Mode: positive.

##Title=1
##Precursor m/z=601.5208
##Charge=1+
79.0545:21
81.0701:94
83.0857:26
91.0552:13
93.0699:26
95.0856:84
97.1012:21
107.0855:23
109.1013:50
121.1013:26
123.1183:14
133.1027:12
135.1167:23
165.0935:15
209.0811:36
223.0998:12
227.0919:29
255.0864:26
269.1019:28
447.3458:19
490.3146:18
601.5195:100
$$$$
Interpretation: C39H69O4+; most likely C39H70O5 as [M+H-H2O]+. No structure assigned. Likely class: Glycerolipids. (p = 0.90). RT 6.2 min.
Annotated peaks: 601.5195 precursor; 447.3458 C28H47O4+; 209.0811 C11H13O4+; 135.1167 C10H15+; 121.1013 C9H13+; 109.1013 C8H13+; 107.0855 C8H11+; 97.1012 C7H13+; 95.0856 C7H11+; 93.0699 C7H9+; 91.0552 C7H7+; 83.0857 C6H11+; 81.0701 C6H9+; 79.0545 C6H7+

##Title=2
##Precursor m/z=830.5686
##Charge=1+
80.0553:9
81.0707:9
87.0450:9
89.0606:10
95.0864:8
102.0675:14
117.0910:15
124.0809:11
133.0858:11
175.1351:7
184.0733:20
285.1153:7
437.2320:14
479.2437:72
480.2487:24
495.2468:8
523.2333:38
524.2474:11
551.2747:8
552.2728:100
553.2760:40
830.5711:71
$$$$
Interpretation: Low-mass fragments fit 95.0864 C7H11+, 89.0606 C4H9O2+, 87.0450 C4H7O2+, 81.0707 C6H9+. Formula: undetermined. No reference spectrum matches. RT 5.8 min.

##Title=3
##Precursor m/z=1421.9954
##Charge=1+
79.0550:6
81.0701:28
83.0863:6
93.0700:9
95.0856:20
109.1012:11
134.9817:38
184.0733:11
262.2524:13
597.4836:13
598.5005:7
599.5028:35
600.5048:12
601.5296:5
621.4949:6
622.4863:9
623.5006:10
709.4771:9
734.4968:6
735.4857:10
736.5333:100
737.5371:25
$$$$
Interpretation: Ion formula probably C80H143O16P2+. This ion alone may not settle the call. Some main peaks are unassigned, so the spectrum may be mixed. RT 6.3 min.

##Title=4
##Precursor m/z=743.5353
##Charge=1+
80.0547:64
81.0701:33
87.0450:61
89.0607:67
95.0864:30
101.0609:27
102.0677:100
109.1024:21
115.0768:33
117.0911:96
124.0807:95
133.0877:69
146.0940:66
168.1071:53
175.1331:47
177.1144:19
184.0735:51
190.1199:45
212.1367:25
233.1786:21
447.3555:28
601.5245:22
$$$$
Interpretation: Low-mass fragments fit 95.0864 C7H11+, 89.0607 C4H9O2+, 87.0450 C4H7O2+, 81.0701 C6H9+. Formula: undetermined. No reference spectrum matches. RT 6.3 min.

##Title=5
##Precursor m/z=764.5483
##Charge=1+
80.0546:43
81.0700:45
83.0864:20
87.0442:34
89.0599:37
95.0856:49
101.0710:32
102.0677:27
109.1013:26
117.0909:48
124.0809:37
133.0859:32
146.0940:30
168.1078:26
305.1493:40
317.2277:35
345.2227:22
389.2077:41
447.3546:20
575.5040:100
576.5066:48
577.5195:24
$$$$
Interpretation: Ion formula probably C40H79NO10P+. This scan alone may not settle the call. (p = 0.76). RT 6.2 min.
Annotated peaks: 577.5195 C37H69O4+; 575.5040 C37H67O4+; 389.2077 C19H34O6P+; 345.2227 C25H29O+; 317.2277 C24H29+; 117.0909 C6H13O2+; 109.1013 C8H13+; 95.0856 C7H11+; 87.0442 C4H7O2+; 83.0864 C6H11+; 81.0700 C6H9+

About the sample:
Organism or sample type: Zea mays
Acquired on: Q-Exactive
Preparation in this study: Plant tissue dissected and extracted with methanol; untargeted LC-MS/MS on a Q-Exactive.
Material: corn plant tissue
Treatment: untreated control
Extract: methanol
Data set: Corn-Bacillus Interaction V
